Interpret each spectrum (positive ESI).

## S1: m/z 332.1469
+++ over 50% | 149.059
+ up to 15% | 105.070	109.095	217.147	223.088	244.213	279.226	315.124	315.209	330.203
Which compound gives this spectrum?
Ion formula probably C18H22NO5+. This scan alone may not settle the call. Elutes at 5.1 min.
Peaks:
- 105.070 C8H9+
- 149.059 C9H9O2+
- 315.124 C18H19O5+ (NH3 lost)

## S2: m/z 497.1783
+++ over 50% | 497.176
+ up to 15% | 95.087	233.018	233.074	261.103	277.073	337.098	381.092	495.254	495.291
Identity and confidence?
Composition C25H30NaO9+; not identified further. This scan alone may not settle the call. Elutes at 5.1 min.

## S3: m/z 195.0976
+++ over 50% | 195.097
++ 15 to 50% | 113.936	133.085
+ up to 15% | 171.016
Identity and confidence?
Ion formula probably C9H16NaO3+. This ion alone may not settle the call. Elutes at 5.1 min.

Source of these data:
Organism or sample type: Homo sapiens
MS platform: maXis
Run details: material: skin swab; treatment: decomposition of donor body outdoors; method: reverse phase C18, positive ESI, maXis II; clinical group: deceased; extract: 80% methanol
Dataset: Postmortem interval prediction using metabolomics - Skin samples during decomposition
